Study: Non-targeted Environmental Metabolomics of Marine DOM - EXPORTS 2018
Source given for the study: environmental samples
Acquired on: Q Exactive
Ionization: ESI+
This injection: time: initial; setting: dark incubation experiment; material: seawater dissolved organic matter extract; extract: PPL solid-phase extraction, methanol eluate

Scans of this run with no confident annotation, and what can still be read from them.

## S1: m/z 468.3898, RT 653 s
strong (>30%): 89.0599 133.0861
medium (5-30%): 451.3635 [C24H51O7+] 85.1014 [C6H13+] 177.1124 283.1754 [C12H27O7+] 257.2478 [C16H33O2+]
weak (<5%): 97.1013 111.1170 301.2741 117.0911 107.0704 99.1168 195.1229 87.0442
Assignment: Likely formula C24H50O7 ([M+NH4]+, ion C24H54NO7+). Likely class: Organooxygen compounds. (p = 0.82).
Structure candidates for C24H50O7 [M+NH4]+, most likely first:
Hexaethylene glycol monododecyl ether, CCCCCCCCCCCCOCCOCCOCCOCCOCCOCCO 0.38
CCCCCCCCCCC(C)OCCOCCOCCOCCOCCOCCO (in silico) 0.05
not listed 0.57

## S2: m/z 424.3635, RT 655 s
strong (>30%): 89.0599 133.0861
medium (5-30%): 407.3373 [C22H47O6+] 239.1493 [C10H23O6+] 85.1014 [C6H13+] 177.1123 257.2478
weak (<5%): 151.0969 [C6H15O4+] 97.1013 195.1228 99.1169 111.1170 107.0704 301.2739 83.0858 117.0909
Assignment: [M+NH4]+ of C22H46O6; probably Laureth-5, CCCCCCCCCCCCOCCOCCOCCOCCOCCO or a near isomer. Likely class: Organooxygen compounds. (p = 0.82).
Structure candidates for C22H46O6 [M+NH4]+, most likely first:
Laureth-5, CCCCCCCCCCCCOCCOCCOCCOCCOCCO 0.82
not listed 0.18

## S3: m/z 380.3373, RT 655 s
strong (>30%): 89.0599 133.0861 363.3110 [C20H43O5+] 195.1229 [C8H19O5+]
medium (5-30%): 85.1014 [C6H13+] 177.1123 107.0704 [C4H11O3+] 151.0967 [C6H15O4+]
weak (<5%): 257.2480 97.1013 111.1170
Assignment: [M+NH4]+ of C20H42O5; probably 3,6,9,12-Tetraoxatetracosan-1-ol, CCCCCCCCCCCCOCCOCCOCCOCCO or a near isomer. (p = 0.83).
Structure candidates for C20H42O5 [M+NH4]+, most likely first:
3,6,9,12-Tetraoxatetracosan-1-ol, CCCCCCCCCCCCOCCOCCOCCOCCO 0.83
2-[2-[2-[2-(3-methylundecoxy)ethoxy]ethoxy]ethoxy]ethanol, CCCCCCCCC(C)CCOCCOCCOCCOCCO 0.06
not listed 0.11

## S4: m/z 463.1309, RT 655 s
strong (>30%): 299.0622 [C16H9F2N2O2+] 223.0637 225.0433
medium (5-30%): 123.0418 [C5H6F3+] 403.3211 355.0692 [C19H10F3N2O2+] 389.3040 123.0805 91.0577 [C4H11S+] 291.2297 99.0441 [C5H7O2+] 285.0095 305.2445 167.0557 137.0576 [C6H8F3+] 95.0857 [C7H11+] 113.0596 [C6H9O2+] 109.1013 [C8H13+]
Assignment: Tentative composition C23H22F3N2O3S+. (p = 0.75)

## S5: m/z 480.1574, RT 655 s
strong (>30%): 371.1634 299.0620 [C16H9F2N2O2+] 223.0636
medium (5-30%): 225.0433 97.0651 [C6H9O+] 208.9599 355.0702 292.2255 99.0443 [C5H7O2+] 167.0556 209.9637 95.0857 [C7H11+] 123.0807 111.0802 [C7H11O+] 81.0339 101.0599 [C5H9O2+] 113.0598 [C6H9O2+] 297.0824 [C20H10FN2+]
Assignment: Tentative composition C23H25F3N3O3S+. Another ion of the same compound would help confirm this. (p = 0.66)

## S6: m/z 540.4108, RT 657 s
strong (>30%): 117.0548 [C5H9O3+] 89.0599 [C4H9O2+] 97.0650 [C6H9O+]
medium (5-30%): 133.0862 [C6H13O3+] 109.1013 [C8H13+] 123.0807 256.2628 [C16H34NO+] 95.0856 [C7H11+] 311.2943 99.0443 [C5H7O2+] 113.0597 [C6H9O2+] 355.1955 [C15H31O9+] 123.0417 107.0857 [C8H11+] 81.0702 [C6H9+] 137.0967 [C9H13O+] 161.0815 [C7H13O4+] 83.0858 [C6H11+]
Assignment: The ion is C27H58NO9+. Likely class: Carboxylic acids and derivatives. A better scan would help confirm this. (p = 0.92)

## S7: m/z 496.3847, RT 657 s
strong (>30%): 117.0548 [C5H9O3+]
medium (5-30%): 89.0599 [C4H9O2+] 311.1705 [C13H27O8+] 133.0860 [C6H13O3+] 161.0811 [C7H13O4+] 177.1125 [C8H17O4+] 496.3868 [C25H54NO8+ (precursor)]
weak (<5%): 87.0443 103.0390 85.1014
Assignment: [M+NH4]+ of C25H50O8; probably CCCCCCCCCCCCOCCOCCOCCOCCOCCOCC(=O)OC or a near isomer. Likely class: Carboxylic acids and derivatives. (p = 0.73).
Structure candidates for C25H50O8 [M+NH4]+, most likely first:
CCCCCCCCCCCCOCCOCCOCCOCCOCCOCC(=O)OC 0.73
not listed 0.27

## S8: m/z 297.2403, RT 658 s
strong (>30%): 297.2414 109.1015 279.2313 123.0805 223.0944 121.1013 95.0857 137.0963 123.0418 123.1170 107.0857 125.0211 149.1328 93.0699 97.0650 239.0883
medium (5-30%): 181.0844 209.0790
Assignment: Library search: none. No formula scored well. Fragments with one fitting formula: 97.0650 C6H9O+, 95.0857 C7H11+, 93.0699 C7H9+.

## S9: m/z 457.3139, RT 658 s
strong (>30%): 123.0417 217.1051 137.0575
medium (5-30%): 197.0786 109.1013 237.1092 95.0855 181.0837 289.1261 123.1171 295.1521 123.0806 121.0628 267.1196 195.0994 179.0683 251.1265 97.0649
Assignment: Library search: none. Formula candidates: C23H46NaO7+ 0.17. Fragments with one fitting formula: 123.1171 C9H15+, 109.1013 C8H13+, 97.0649 C6H9O+, 95.0855 C7H11+.

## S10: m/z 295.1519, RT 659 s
strong (>30%): 237.1101 [C11H18NaO4+] 295.1520 [C14H24NaO5+ (precursor)] 179.0681 [C8H12NaO3+] 195.0994 [C9H16NaO3+] 123.0417 [C5H8NaO2+]
medium (5-30%): 90.9768 123.0807 137.0574 [C6H10NaO2+] 109.1013 [C8H13+] 207.0995 [C10H16NaO3+] 158.9643
weak (<5%): 181.0839 95.0859 149.1324 221.1153 121.1012 137.0963 159.1167
Assignment: Tentative composition C14H24NaO5+. (p = 0.58)

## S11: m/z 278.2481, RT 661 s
strong (>30%): 95.0857 [C7H11+] 81.0701 [C6H9+] 261.2216 [C18H29O+] 109.1013 [C8H13+] 243.2112 [C18H27+] 278.2483 [C18H32NO+ (precursor)] 121.1013 [C9H13+] 123.1170 [C9H15+] 107.0856 [C8H11+] 135.1169 [C10H15+] 97.0650 [C6H9O+] 93.0700 [C7H9+] 163.1483 [C12H19+]
medium (5-30%): 149.1328 [C11H17+] 173.1327 115.0754 137.1326 [C10H17+] 177.1641 [C13H21+]
Assignment: Likely the lipid FA 18:3 amide (C18H31NO, [M+H]+). (p = 0.76)

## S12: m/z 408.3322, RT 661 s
strong (>30%): 117.0547 [C5H9O3+] 223.1180 [C9H19O6+] 97.0650 [C6H9O+]
medium (5-30%): 101.0600 [C5H9O2+] 99.0443 [C5H7O2+] 123.0802 113.0600 [C6H9O2+] 89.0599 115.0754 [C6H11O2+] 109.0649 [C7H9O+] 109.1013 [C8H13+] 95.0856 [C7H11+] 163.0967 [C7H15O4+] 131.0706 [C6H11O3+] 95.0491 [C6H7O+] 133.0862 87.0445 [C4H7O2+] 81.0701 [C6H9+]
Assignment: Tentative composition C21H46NO6+. This spectrum alone may not be enough to confirm it. (p = 0.71).
Structure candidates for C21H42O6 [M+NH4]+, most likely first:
2-[2-[2-(2-dodecoxyethoxy)ethoxy]ethoxy]ethyl formate, CCCCCCCCCCCCOCCOCCOCCOCCOC=O 0.35
not listed 0.65

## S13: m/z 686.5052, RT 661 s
strong (>30%): 255.2322 [C16H31O2+]
medium (5-30%): 355.0724 299.0616 [C9H15O11+] 89.0599 [C4H9O2+] 123.0805 285.0093 109.1012 [C8H13+] 123.0418 223.0637 121.1015 [C9H13+] 133.0860 [C6H13O3+] 97.0648 [C6H9O+] 225.0435
weak (<5%): 83.0856 [C6H11+] 137.0958 [C9H13O+] 681.6664 93.0697 [C7H9+] 654.3195
Assignment: Likely formula C34H68O12 ([M+NH4]+, ion C34H72NO12+). (p = 0.86).
Structure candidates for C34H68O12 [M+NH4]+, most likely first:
CCCCCCCCCCCCCC(=O)OCCOCCOCCOCCOCCOCCOCCOCCOCCOCCO 0.50
not listed 0.50

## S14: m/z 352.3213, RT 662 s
strong (>30%): 335.2950 [C22H39O2+] 95.0856 [C7H11+] 81.0701 [C6H9+] 109.1013 [C8H13+] 97.0649 [C6H9O+]
medium (5-30%): 352.3219 [C22H42NO2+ (precursor)] 294.1399 123.1169 [C9H15+] 83.0856 [C6H11+] 101.0600 [C5H9O2+] 131.0705 113.0596 [C6H9O2+] 97.1012 [C7H13+] 121.1015 [C9H13+] 107.0856 [C8H11+] 317.2852 93.0701 [C7H9+] 149.1329 [C11H17+]
Assignment: A weak lead: FA 22:3, C22H38O2, [M+NH4]+. (p = 0.52)

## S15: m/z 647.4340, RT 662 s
strong (>30%): 647.4371 [C32H64NaO11+ (precursor)] 123.0419 [C5H8NaO2+]
medium (5-30%): 181.0841 [C8H14NaO3+] 197.0781 [C8H14NaO4+] 237.1105 195.0989 [C9H16NaO3+] 109.1015 [C8H13+] 251.2069 137.0576 [C6H10NaO2+] 271.1162 [C11H20NaO6+] 251.1270 425.7602 75.9234 115.0751 [C6H11O2+] 83.0857 [C6H11+]
Assignment: Likely formula C32H64O11 ([M+Na]+, ion C32H64NaO11+). Another ion of the same compound would help confirm this. (p = 0.79)
